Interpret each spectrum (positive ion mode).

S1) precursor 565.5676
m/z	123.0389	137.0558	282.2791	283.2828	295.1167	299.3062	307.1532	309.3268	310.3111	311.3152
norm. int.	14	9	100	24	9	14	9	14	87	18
annotation	-	-	C18H36NO+	-	-	C18H39N2O+	-	C20H41N2+	C20H40NO+	-
ID: Tentatively N-[2-(hexadecanoylamino)ethyl]octadecanamide, CCCCCCCCCCCCCCCCCC(=O)NCCNC(=O)CCCCCCCCCCCCCCC or a related isomer (C36H72N2O2, [M+H]+). Class: Fatty Acyls. Confidence 0.52. It comes off at 12.0 min.
Structure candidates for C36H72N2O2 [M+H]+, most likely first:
  N-[2-(hexadecanoylamino)ethyl]octadecanamide, CCCCCCCCCCCCCCCCCC(=O)NCCNC(=O)CCCCCCCCCCCCCCC: 43%
  not listed: 57%

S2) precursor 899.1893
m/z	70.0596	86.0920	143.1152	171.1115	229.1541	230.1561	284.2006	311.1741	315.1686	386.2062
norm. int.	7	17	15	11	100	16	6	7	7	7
annotation	-	-	-	C8H15N2O2+	C11H21N2O3+	-	C19H26NO+	-	-	-
ID: Ion formula probably C42H43Cl4N6O8+. Confidence 0.66. It comes off at 6.9 min.

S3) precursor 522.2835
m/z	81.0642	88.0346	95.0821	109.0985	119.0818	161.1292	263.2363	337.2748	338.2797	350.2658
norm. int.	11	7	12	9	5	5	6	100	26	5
annotation	-	-	-	-	-	-	C18H31O+	C21H37O3+	-	-
ID: Ion formula probably C24H45NO9P+. A better scan would help confirm this. Confidence 0.75. It comes off at 7.3 min.

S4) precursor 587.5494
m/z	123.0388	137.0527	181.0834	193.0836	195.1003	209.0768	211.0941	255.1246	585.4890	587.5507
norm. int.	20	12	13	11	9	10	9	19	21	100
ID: Ion formula probably C36H72N2NaO2+. Another ion of the same compound would help confirm this. It comes off at 12.0 min.

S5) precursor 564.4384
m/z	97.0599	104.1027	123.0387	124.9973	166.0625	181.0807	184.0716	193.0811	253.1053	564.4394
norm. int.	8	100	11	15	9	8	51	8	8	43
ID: Composition C30H63NO6P+; not identified further. A better scan would help confirm this. Some main peaks are unassigned, so the spectrum may be mixed. It comes off at 9.7 min.

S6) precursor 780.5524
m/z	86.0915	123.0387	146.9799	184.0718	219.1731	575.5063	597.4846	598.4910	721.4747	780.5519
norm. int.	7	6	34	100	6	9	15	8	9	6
annotation	-	-	-	-	C15H23O+	-	-	-	C39H71NaO8P+ (C3H9N lost)	C42H80NNaO8P+ precursor
ID: Ion formula probably C42H80NNaO8P+. Class: Glycerophospholipids. Confidence 0.62. It comes off at 11.5 min.

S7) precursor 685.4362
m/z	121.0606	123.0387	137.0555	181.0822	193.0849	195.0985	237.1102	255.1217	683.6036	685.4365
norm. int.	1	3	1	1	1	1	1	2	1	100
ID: Ion formula probably C42H63NaO4P+. Another ion of the same compound would help confirm this. It comes off at 13.7 min.

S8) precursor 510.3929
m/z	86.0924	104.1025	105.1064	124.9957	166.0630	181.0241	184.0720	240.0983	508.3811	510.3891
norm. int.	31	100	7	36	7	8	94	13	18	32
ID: Composition C26H57NO6P+; not identified further. A better scan would help confirm this. It comes off at 8.7 min.

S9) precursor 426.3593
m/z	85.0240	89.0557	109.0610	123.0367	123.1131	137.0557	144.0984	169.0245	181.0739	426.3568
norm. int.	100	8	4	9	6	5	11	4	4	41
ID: Composition C25H48NO4+; not identified further. Some main peaks are unassigned, so the spectrum may be mixed. It comes off at 8.6 min.

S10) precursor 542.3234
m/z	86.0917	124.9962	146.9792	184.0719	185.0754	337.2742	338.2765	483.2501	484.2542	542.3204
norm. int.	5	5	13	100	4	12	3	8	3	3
annotation	-	-	-	-	-	C21H37O3+	-	C23H41NaO7P+ (C3H9N lost)	-	C26H50NNaO7P+ precursor
ID: Ion formula probably C26H50NNaO7P+. Confidence 0.87. It comes off at 7.4 min.

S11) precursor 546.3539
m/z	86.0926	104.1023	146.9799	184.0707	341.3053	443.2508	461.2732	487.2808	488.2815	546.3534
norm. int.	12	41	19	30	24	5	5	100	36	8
annotation	-	-	-	-	C21H41O3+	C21H41NaO6P+	-	C23H45NaO7P+ (C3H9N lost)	-	C26H54NNaO7P+ precursor
ID: Likely the lipid LPC 18:0 (C26H54NO7P, [M+Na]+). Confidence 0.87. It comes off at 8.5 min.

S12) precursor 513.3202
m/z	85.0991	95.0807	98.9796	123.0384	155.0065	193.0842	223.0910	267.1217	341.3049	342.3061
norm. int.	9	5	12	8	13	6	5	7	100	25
annotation	-	-	-	-	-	C11H13O3+	-	C14H19O5+	C21H41O3+	-
ID: Likely the lipid LPG 18:0 (C24H49O9P, [M+H]+). A better scan would help confirm this. Confidence 0.70. It comes off at 8.9 min.

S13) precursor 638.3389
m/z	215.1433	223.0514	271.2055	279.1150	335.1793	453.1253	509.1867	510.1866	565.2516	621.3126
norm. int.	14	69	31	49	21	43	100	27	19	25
annotation	-	C11H12O3P+	C19H27O+	-	C26H23+	-	C25H35O7P2+	-	-	C33H51O7P2+ (NH3 lost)
ID: Tentatively CC(C)(C)c1ccc(OP2OCC3(CO2)COP(=O)(Oc2ccc(C(C)(C)C)cc2C(C)(C)C)OC3)c(C(C)(C)C)c1 (C33H50O7P2, [M+NH4]+). Confidence 0.52. It comes off at 11.2 min.
Structure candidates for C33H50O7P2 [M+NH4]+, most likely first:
  CC(C)(C)c1ccc(OP2OCC3(CO2)COP(=O)(Oc2ccc(C(C)(C)C)cc2C(C)(C)C)OC3)c(C(C)(C)C)c1: 52%
  not listed: 48%

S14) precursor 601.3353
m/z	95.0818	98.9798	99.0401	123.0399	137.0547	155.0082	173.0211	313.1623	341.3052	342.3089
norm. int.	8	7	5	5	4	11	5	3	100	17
annotation	-	-	-	-	-	-	C3H10O6P+	-	C21H41O3+	-
ID: Likely the lipid PI O-18:0 (C27H53O12P, [M+H]+). Another ion of the same compound would help confirm this. Confidence 0.71. It comes off at 8.4 min.

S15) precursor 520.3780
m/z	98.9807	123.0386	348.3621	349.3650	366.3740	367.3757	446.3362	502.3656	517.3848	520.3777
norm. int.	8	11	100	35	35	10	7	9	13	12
annotation	-	-	C24H46N+	-	C24H48NO+	-	C24H49NO4P+ (C3H6O2 lost)	C27H53NO5P+ (H2O lost)	-	C27H55NO6P+ precursor
ID: Likely the lipid LPE O-22:2 (C27H54NO6P, [M+H]+). Confidence 0.85. It comes off at 9.6 min.

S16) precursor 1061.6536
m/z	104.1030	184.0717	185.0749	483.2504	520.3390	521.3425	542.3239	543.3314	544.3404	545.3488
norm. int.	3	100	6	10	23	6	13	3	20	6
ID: Ion formula probably C52H100N2NaO14P2+. Confidence 0.75. It comes off at 7.4 min.

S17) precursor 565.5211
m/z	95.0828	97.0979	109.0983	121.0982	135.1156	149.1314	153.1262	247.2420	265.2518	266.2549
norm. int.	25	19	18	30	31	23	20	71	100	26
annotation	-	-	-	-	C10H15+	C11H17+	C10H17O+	C18H31+	C18H33O+	-
ID: Ion formula probably C36H69O4+. The call may need more than this one scan. Confidence 0.56. It comes off at 10.2 min.

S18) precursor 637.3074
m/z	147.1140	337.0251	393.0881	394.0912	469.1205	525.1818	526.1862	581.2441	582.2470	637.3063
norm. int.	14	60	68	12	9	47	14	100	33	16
annotation	-	-	C15H23O8P2+	-	-	C25H35O8P2+	-	C29H43O8P2+ (C4H8 lost)	-	C33H51O8P2+ precursor
ID: Ion formula probably C33H51O8P2+. Confidence 0.58. It comes off at 9.9 min.
Structure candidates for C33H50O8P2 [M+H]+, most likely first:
  CC(C)(C)c1ccc(OP2(=O)OCC3(CO2)COP(=O)(Oc2ccc(C(C)(C)C)cc2C(C)(C)C)OC3)c(C(C)(C)C)c1: 44%
  not listed: 56%

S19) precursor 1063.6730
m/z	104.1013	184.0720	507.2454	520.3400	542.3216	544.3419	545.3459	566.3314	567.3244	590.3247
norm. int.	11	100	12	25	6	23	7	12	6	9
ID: Ion formula probably C52H100N2NaO14P2+. What was isolated is the M+2 isotope of that ion. Confidence 0.61. It comes off at 7.4 min.

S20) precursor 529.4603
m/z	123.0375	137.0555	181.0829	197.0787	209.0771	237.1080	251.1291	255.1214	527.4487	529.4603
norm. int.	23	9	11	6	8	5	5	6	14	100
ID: Ion formula probably C33H62NaO3+. Another ion of the same compound would help confirm this. It comes off at 12.0 min.

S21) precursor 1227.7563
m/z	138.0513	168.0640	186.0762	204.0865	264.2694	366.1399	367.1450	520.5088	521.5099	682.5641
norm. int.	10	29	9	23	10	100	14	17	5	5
annotation	-	C8H10NO3+	C8H12NO4+	C8H14NO5+	C18H34N+	C14H24NO10+	-	-	-	-
ID: Tentatively CCCCCCCCCCCCCC=CC(O)C(COC1OC(CO)C(OC2OC(CO)C(OC3OC(CO)C(O)C(O)C3NC(C)=O)C(OC3OC(CO)C(O)C(O)C3O)C2O)C(O)C1O)NC(=O)CCCCCCCCCCCCCCC or a related isomer (C60H110N2O23, [M+H]+). Confidence 0.52. It comes off at 10.9 min.

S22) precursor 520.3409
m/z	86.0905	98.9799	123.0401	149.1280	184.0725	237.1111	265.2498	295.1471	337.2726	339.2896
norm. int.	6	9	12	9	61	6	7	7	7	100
annotation	-	-	-	-	C5H15NO4P+	C13H17O4+	C18H33O+	-	C21H37O3+	C21H39O3+
ID: C26H51NO7P+; most likely C26H50NO7P as [M+H]+. No structure assigned. Class: Glycerophospholipids. Confidence 0.81. It comes off at 7.7 min.

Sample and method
Species: Homo sapiens
MS platform: maXis
Sample: material: sputum; method: Bruker maXis Impact II, C18 reversed-phase LC-MS/MS; extract: ethyl acetate and methanol; clinical group: cystic fibrosis
Study: Longitudinal CF Sputum Samples
MassIVE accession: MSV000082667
